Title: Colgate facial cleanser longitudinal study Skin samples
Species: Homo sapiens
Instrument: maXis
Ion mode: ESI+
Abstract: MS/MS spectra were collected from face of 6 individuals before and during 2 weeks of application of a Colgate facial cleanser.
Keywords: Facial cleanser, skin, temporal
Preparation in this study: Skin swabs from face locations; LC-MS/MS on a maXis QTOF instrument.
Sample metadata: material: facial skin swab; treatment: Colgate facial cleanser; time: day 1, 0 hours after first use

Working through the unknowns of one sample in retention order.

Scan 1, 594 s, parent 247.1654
strong (>30%): 124.086 [C6H10N3+] 247.168 [precursor]
medium (5-30%): 125.091 165.112 [C8H13N4+]
weak (<5%): 148.090 187.092 206.138 [C10H16N5+]
-> Ion formula probably C12H19N6+. Confidence 0.74.

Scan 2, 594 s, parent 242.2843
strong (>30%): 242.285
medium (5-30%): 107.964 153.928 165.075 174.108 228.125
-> The ion is C16H36N+.

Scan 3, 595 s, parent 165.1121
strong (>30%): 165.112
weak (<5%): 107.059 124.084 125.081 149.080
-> Ion formula probably C8H13N4+. A better scan would help confirm this.

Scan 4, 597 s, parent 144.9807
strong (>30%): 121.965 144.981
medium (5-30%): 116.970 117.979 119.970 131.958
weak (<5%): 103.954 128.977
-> Likely inorganic or metal-containing ion. Confidence 0.80.

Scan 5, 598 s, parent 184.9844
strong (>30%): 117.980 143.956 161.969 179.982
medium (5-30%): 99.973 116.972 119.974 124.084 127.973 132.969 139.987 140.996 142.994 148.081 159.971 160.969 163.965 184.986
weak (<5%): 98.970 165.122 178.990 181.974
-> Likely inorganic or metal-containing ion. Confidence 0.80.

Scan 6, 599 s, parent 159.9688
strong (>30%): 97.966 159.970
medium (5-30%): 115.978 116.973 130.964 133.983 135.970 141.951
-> Likely inorganic or metal-containing ion. Confidence 0.80.

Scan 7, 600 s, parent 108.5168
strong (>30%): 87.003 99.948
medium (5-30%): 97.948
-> Likely inorganic or metal-containing ion. A better scan would help confirm this. Confidence 0.73.
